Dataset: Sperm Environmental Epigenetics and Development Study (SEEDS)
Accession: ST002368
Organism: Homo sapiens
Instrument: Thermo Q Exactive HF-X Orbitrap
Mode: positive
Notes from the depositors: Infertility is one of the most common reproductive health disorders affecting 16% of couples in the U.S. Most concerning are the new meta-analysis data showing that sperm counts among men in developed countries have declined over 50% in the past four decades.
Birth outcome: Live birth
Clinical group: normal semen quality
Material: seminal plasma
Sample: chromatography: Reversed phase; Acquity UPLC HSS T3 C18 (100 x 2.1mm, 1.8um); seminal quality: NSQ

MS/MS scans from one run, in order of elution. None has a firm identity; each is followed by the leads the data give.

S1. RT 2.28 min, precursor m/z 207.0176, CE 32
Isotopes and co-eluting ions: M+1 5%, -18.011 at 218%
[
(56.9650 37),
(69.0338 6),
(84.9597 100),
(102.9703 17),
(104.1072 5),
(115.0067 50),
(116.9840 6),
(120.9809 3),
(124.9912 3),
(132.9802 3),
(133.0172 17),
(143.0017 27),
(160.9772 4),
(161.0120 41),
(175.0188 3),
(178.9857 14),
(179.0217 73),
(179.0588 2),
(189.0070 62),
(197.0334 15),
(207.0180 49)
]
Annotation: Probably not a sample metabolite as such: calcium adduct ion, CaC5H11O6+. Confidence 0.79.

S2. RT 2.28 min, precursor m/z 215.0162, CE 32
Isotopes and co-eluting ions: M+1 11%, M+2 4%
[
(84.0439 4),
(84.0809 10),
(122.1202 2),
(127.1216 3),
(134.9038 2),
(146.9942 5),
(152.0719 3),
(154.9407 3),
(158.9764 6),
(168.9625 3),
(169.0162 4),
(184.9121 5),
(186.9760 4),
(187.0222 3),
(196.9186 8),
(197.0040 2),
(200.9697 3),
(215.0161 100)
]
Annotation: Likely inorganic or metal-containing ion. This scan alone may not settle the call. Confidence 0.78.

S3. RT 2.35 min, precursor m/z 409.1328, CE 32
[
(70.0653 16) = C4H8N+,
(72.0808 11) = C4H10N+,
(83.0599 4) = C4H7N2+,
(84.0445 16) = C4H6NO+,
(84.0807 11) = C5H10N+,
(87.0550 5) = C3H7N2O+,
(88.0393 11) = C3H6NO2+,
(93.0446 4),
(101.0710 4) = C4H9N2O+,
(110.0715 100) = C5H8N3+,
(114.0552 8) = C5H8NO2+,
(115.0865 3),
(123.0531 6) = C4H8N2NaO+,
(124.0389 5) = C6H6NO2+,
(129.1021 8) = C6H13N2O+,
(130.0498 4) = C5H8NO3+,
(151.0482 10) = C5H8N2NaO2+,
(152.0317 8) = C5H7NNaO3+,
(159.0764 4),
(164.1174 6),
(167.0813 6) = C8H11N2O2+,
(169.0592 21) = C5H10N2NaO3+,
(185.0920 19) = C8H13N2O3+,
(209.1396 12) = C10H17N4O+,
(213.0876 3),
(235.0721 10),
(237.1344 5),
(253.0934 8) = C10H13N4O4+,
(263.0643 15) = C10H12N2NaO5+,
(281.0751 17) = C10H14N2NaO6+,
(334.1507 4),
(352.1622 3),
(364.1087 9),
(392.1057 11) = C15H19N3NaO8+ loss of NH3,
(392.7061 5),
(409.1319 100) = precursor
]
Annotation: Likely formula C15H22N4O8 ([M+Na]+, ion C15H22N4NaO8+). This scan alone may not settle the call. Confidence 0.91. The spectrum may be mixed.
Possible structures for C15H22N4O8 [M+Na]+ (probability): NC(=O)CCC(NC(=O)C(CCC(=O)O)NC(=O)C1CCC(=O)N1)C(=O)O (in silico), p=17%; other, p=83%

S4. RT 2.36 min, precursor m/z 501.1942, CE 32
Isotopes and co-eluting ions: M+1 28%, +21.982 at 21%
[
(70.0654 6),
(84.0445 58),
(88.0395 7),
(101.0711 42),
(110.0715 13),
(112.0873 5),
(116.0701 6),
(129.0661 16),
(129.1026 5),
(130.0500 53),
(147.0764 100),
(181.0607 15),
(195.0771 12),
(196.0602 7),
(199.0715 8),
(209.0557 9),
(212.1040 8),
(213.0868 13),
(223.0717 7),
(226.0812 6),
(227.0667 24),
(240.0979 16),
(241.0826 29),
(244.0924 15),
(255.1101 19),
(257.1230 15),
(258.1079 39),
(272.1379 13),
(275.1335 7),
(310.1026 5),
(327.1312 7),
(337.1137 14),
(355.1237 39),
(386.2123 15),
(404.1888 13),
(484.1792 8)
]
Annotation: Low-mass fragments fit 147.0764 C5H11N2O3+, 130.0500 C5H8NO3+, 129.0661 C5H9N2O2+, 116.0701 C5H10NO2+, 112.0873 C5H10N3+, 110.0715 C5H8N3+, 101.0711 C4H9N2O+, 88.0395 C3H6NO2+, 84.0445 C4H6NO+, 70.0654 C4H8N+. Commonly read as 84.0445 (glutamate or glutamine fragment), though other structures fit. Formula: undetermined. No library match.

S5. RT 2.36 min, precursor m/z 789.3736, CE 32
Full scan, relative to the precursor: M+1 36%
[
(72.0810 34) = C4H10N+,
(84.0444 25) = C4H6NO+,
(84.0808 38) = C5H10N+,
(101.0709 22) = C4H9N2O+,
(102.0556 12) = C4H8NO2+,
(129.1022 100) = C6H13N2O+,
(172.0726 11) = C6H10N3O3+,
(181.0617 8) = C8H9N2O3+,
(199.0729 8) = C9H7N6+,
(200.0676 10),
(208.0713 7) = C9H10N3O3+,
(209.0542 7),
(222.1248 10),
(226.0807 71),
(226.1211 8),
(239.1505 46) = C11H19N4O2+,
(240.1336 52) = C11H18N3O3+,
(244.0927 12) = C9H14N3O5+,
(245.1153 7) = C11H13N6O+,
(257.1639 8),
(262.1382 22),
(271.1417 7) = C12H15N8+,
(283.1035 34),
(301.1145 31) = C11H17N4O6+,
(336.1662 22),
(337.1512 29),
(354.1753 16) = C14H28NO9+,
(355.1589 11),
(372.1854 32),
(373.1724 25),
(382.1733 11),
(390.2004 19) = C16H24N9O3+,
(400.1808 13),
(546.2862 8),
(771.3628 12) = C31H51N10O13+ loss of H2O,
(789.3742 66) = precursor
]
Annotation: Likely formula C31H52N10O14 ([M+H]+, ion C31H53N10O14+). Confidence 0.84.
Possible structures for C31H52N10O14 [M+H]+ (probability): CC(C)C(NC(=O)CNC(=O)C(CC(N)=O)NC(=O)C(N)CCC(=O)O)C(=O)NC(CCC(N)=O)C(=O)NC(CCCCN)C(=O)NC(CC(=O)O)C(=O)O (in silico), p=11%; other, p=89%

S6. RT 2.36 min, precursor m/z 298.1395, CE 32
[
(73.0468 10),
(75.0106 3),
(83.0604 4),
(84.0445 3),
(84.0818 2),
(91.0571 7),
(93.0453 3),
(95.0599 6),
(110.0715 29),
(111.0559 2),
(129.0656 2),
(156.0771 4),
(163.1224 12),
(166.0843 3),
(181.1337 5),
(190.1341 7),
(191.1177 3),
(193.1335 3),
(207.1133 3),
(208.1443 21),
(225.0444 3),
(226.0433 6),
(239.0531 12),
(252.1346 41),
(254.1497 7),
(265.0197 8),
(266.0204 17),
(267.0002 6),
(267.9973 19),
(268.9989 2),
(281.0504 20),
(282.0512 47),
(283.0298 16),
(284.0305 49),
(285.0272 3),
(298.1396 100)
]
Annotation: Ion formula probably C13H20N3O5+. This ion alone may not settle the call. The spectrum may be mixed.

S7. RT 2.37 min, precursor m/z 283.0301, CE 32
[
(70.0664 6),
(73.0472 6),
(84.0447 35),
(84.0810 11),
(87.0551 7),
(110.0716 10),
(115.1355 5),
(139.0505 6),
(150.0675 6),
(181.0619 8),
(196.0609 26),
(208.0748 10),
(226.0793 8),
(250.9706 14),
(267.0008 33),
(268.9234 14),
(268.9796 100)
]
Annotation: Likely inorganic or metal-containing ion. This scan alone may not settle the call. Confidence 0.78.

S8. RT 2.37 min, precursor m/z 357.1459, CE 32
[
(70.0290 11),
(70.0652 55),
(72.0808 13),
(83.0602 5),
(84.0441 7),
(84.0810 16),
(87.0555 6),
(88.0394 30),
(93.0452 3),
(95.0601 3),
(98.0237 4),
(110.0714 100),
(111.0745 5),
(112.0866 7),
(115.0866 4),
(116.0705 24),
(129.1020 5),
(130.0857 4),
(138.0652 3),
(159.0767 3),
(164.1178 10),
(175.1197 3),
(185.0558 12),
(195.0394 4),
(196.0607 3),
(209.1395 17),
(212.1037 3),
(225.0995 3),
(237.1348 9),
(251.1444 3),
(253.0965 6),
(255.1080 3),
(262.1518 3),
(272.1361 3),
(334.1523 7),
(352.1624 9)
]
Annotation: Low-mass fragments fit 164.1178 C9H14N3+, 129.1020 C6H13N2O+, 116.0705 C5H10NO2+, 112.0866 C5H10N3+, 110.0714 C5H8N3+, 88.0394 C3H6NO2+, 87.0555 C3H7N2O+, 84.0810 C5H10N+, 84.0441 C4H6NO+, 83.0602 C4H7N2+, 72.0808 C4H10N+, 70.0652 C4H8N+, 70.0290 C3H4NO+. Commonly read as 110.0714 (histidine immonium), 84.0810 (lysine or pipecolate immonium), 70.0652 (proline immonium), though other structures fit. Formula: undetermined. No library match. The spectrum may be mixed.

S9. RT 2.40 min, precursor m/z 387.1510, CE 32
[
(55.0547 4) = C4H7+,
(56.0497 9) = C3H6N+,
(70.0289 6) = C3H4NO+,
(72.0809 68) = C4H10N+,
(74.0601 10) = C3H8NO+,
(83.0605 7) = C4H7N2+,
(84.0444 64) = C4H6NO+,
(84.0808 48) = C5H10N+,
(86.0962 5) = C5H12N+,
(88.0393 10) = C3H6NO2+,
(101.0710 15) = C4H9N2O+,
(102.0550 9) = C4H8NO2+,
(110.0715 44) = C5H8N3+,
(129.1023 100) = C6H13N2O+,
(130.0504 6) = C5H8NO3+,
(130.1060 6),
(134.0450 15) = C4H8NO4+,
(139.0508 5) = C6H7N2O2+,
(147.0770 7) = C5H11N2O3+,
(181.0606 11) = C8H9N2O3+,
(222.1245 6) = C11H16N3O2+,
(226.1203 8),
(227.0654 8) = C9H11N2O5+,
(239.1500 15),
(240.1341 26) = C11H18N3O3+,
(251.1505 5) = C12H19N4O2+,
(262.1396 25) = C10H20N3O5+,
(284.0876 9) = C11H14N3O6+,
(337.1512 21),
(338.1516 5),
(355.1613 33),
(356.1641 6),
(372.1886 11),
(373.1732 26),
(374.1748 5),
(383.1570 5)
]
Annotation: Ion formula probably C15H23N4O8+. Confidence 0.63. The spectrum may be mixed.

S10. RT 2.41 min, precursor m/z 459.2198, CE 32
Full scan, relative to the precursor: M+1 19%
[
(51.0210 3),
(51.0267 1),
(60.0557 3),
(70.0652 10) = C4H8N+,
(82.0649 2) = C5H8N+,
(84.0445 4) = C4H6NO+,
(102.0549 9) = C4H8NO2+,
(110.0591 6) = C4H6N4+•,
(112.0872 5) = C5H10N3+,
(113.0705 2) = C5H9N2O+,
(115.0867 3) = C5H11N2O+,
(116.0706 8) = C5H10NO2+,
(128.0707 18) = C6H10NO2+,
(130.0973 3) = C5H12N3O+,
(141.1030 1),
(154.0608 1),
(156.0658 1),
(157.1090 1),
(158.0922 9) = C6H12N3O2+,
(175.1189 34) = C6H15N4O2+,
(184.1084 1),
(211.1105 1),
(227.1038 2) = C11H11N6+,
(239.1035 3),
(252.0974 2) = C11H14N3O4+,
(257.1129 10) = C11H17N2O5+,
(269.1237 1),
(285.1090 5) = C12H17N2O6+,
(287.1373 2),
(302.7612 1),
(304.1615 22) = C11H22N5O5+,
(313.1471 2) = C8H21N6O7+,
(398.1662 3) = C16H24N5O7+ loss of C2H7NO,
(416.1794 4) = C16H26N5O8+ loss of C2H5N,
(442.1913 2),
(459.2192 100) = precursor
]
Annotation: Likely formula C18H30N6O8 ([M+H]+, ion C18H31N6O8+). Confidence 0.88.

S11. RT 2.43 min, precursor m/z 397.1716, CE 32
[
(70.0289 10) = C3H4NO+,
(72.0809 68) = C4H10N+,
(73.0845 13),
(84.0445 79) = C4H6NO+,
(84.0808 40) = C5H10N+,
(85.0478 11),
(85.0846 8),
(87.0556 7) = C3H7N2O+,
(88.0389 9) = C3H6NO2+,
(101.0709 21) = C4H9N2O+,
(102.0553 20) = C4H8NO2+,
(129.1023 100) = C6H13N2O+,
(130.0500 56) = C5H8NO3+,
(130.1060 31),
(134.0440 15) = C4H8NO4+,
(136.0757 22) = C8H10NO+,
(147.0766 96) = C5H11N2O3+,
(178.0868 10) = C10H12NO2+,
(181.0612 12) = C8H9N2O3+,
(223.1078 51) = C11H15N2O3+,
(227.0663 7) = C9H11N2O5+,
(239.1512 15) = C11H19N4O2+,
(240.1353 20) = C11H18N3O3+,
(241.1379 17),
(262.1389 20),
(263.1428 15),
(264.1470 8),
(337.1500 12) = C15H21N4O5+ loss of C2H4O2,
(338.1524 12),
(339.1562 9) = C16H23N2O6+ loss of CH2N2O,
(355.1615 22) = C15H23N4O6+ loss of C2H2O,
(356.1628 24),
(357.1663 16) = C16H25N2O7+ loss of CN2,
(373.1772 20),
(374.1801 22),
(375.1770 15)
]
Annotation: Tentatively Ser-Tyr-Gln, NC(=O)CCC(NC(=O)C(Cc1ccc(O)cc1)NC(=O)C(N)CO)C(=O)O or a related isomer (C17H24N4O7, [M+H]+). Confidence 0.51. The spectrum may be mixed.

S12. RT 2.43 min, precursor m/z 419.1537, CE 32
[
(72.0808 55) = C4H10N+,
(73.0844 15),
(84.0446 16) = C4H6NO+,
(84.0809 3),
(85.0479 2),
(101.0712 6) = C4H9N2O+,
(102.0549 2),
(110.0715 8) = C5H8N3+,
(128.0318 3),
(129.1027 3),
(130.0500 42) = C5H8NO3+,
(131.0533 17),
(145.0614 5) = C5H9N2O3+,
(146.0631 2),
(147.0766 97) = C5H11N2O3+,
(148.0798 43),
(151.0479 10) = C5H8N2NaO2+,
(152.0322 8) = C5H7NNaO3+,
(169.0586 17) = C5H10N2NaO3+,
(173.0570 7) = C9H10NaO2+,
(174.0583 4),
(226.1186 3),
(227.1223 5),
(228.1060 4),
(244.1312 5) = C13H19NNaO2+,
(245.1322 7),
(246.1459 7),
(247.1479 10),
(272.1257 3),
(273.1359 5),
(291.0950 12) = C12H16N2NaO5+,
(344.1203 3),
(374.1319 13) = C16H21N3NaO6+ loss of CH3NO,
(389.1404 5),
(402.1271 10) = C17H21N3NaO7+ loss of NH3,
(419.1531 100) = precursor
]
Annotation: Likely formula C17H24N4O7 ([M+Na]+, ion C17H24N4NaO7+). This ion alone may not settle the call. Confidence 0.86. The spectrum may be mixed.

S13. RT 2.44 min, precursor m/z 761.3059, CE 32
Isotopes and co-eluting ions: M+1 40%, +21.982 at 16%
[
(70.0652 65) = C4H8N+,
(84.0442 9) = C4H6NO+,
(88.0392 18) = C3H6NO2+,
(129.0654 9) = C5H9N2O2+,
(133.0610 54) = C4H9N2O3+,
(145.0612 8) = C5H9N2O3+,
(157.0620 12),
(157.0979 24) = C7H13N2O2+,
(163.0716 11) = C5H11N2O4+,
(167.0821 8) = C8H11N2O2+,
(169.0620 8),
(172.0720 8) = C6H10N3O3+,
(185.0915 32) = C8H13N2O3+,
(202.0830 17),
(224.0628 8),
(226.0829 9),
(227.0652 16) = C7H9N5O4+•,
(238.0835 7) = C11H8N7+,
(244.0924 45) = C9H14N3O5+,
(254.1145 7),
(259.1045 21),
(260.1243 100) = C10H18N3O5+,
(283.1031 14),
(301.1145 13) = C11H17N4O6+,
(329.1468 12),
(347.1566 35),
(370.1331 8),
(380.1226 7) = C16H14N9O3+,
(398.1270 8),
(415.1584 15),
(467.1532 14) = C18H23N6O9+,
(484.1794 25),
(485.1605 14),
(502.1888 69),
(518.2228 10),
(761.3099 12) = precursor
]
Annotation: Likely formula C28H44N10O15 ([M+H]+, ion C28H45N10O15+). Class: Polypeptides. Confidence 0.83.
Possible structures for C28H44N10O15 [M+H]+ (probability): NC(=O)CCC(NC(=O)C(N)CC(=O)O)C(=O)NCC(=O)NC(CC(N)=O)C(=O)NC(CO)C(=O)N1CCCC1C(=O)NC(CO)C(=O)NCC(=O)O (in silico), p=11%; other, p=89%

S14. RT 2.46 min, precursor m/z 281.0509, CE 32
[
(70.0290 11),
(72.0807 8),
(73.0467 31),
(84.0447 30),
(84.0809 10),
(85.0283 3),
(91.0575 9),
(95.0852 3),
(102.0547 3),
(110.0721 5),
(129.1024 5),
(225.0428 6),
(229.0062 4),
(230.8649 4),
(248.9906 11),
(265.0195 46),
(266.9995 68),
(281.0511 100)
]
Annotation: Likely siloxane background ion. Confidence 0.95. The spectrum may be mixed.

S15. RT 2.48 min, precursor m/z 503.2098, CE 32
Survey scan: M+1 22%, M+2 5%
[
(51.0210 3),
(60.0560 4),
(70.0653 13) = C4H8N+,
(82.0649 3),
(84.0444 6) = C4H6NO+,
(102.0551 12) = C4H8NO2+,
(110.0592 9) = C6H8NO+,
(112.0872 6) = C5H10N3+,
(113.0716 2),
(115.0871 3),
(116.0709 11) = C5H10NO2+,
(128.0708 24) = C6H10NO2+,
(130.0981 3),
(158.0926 13) = C6H12N3O2+,
(175.1192 44) = C6H15N4O2+,
(227.1033 3),
(239.1036 4),
(257.1131 15) = C11H17N2O5+,
(269.1245 2),
(285.1087 6) = C12H17N2O6+,
(287.1342 2),
(304.1615 26) = C11H22N5O5+,
(313.1532 2),
(398.1695 4),
(416.1805 4),
(442.1957 3),
(459.2199 100) = C18H31N6O8+ loss of CO2,
(460.2226 2),
(503.2097 8) = precursor
]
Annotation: Ion formula probably C19H31N6O10+. Confidence 0.61.

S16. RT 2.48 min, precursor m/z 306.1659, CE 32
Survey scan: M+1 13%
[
(60.0447 10) = C2H6NO+,
(69.0699 4) = C5H9+,
(86.0965 91) = C5H12N+,
(87.0554 4) = C3H7N2O+,
(106.0499 6) = C3H8NO3+,
(128.1072 6) = C7H14NO+,
(157.0607 6) = C6H9N2O3+,
(173.1286 100) = C8H17N2O2+,
(175.0720 6) = C6H11N2O4+,
(177.0672 3),
(193.0822 26) = C6H13N2O5+,
(201.1236 46) = C9H17N2O3+,
(270.1441 5) = C12H20N3O4+ loss of 2 H2O,
(288.1543 3)
]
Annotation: Likely formula C12H23N3O6 ([M+H]+, ion C12H24N3O6+). Class: Polypeptides. Confidence 0.98.
Possible structures for C12H23N3O6 [M+H]+ (probability): Ser-Leu-Ser, CC(C)CC(NC(=O)C(N)CO)C(=O)NC(CO)C(=O)O, p=16%; Ser-Ile-Ser, CCC(C)C(NC(=O)C(N)CO)C(=O)NC(CO)C(=O)O, p=4%; other, p=80%
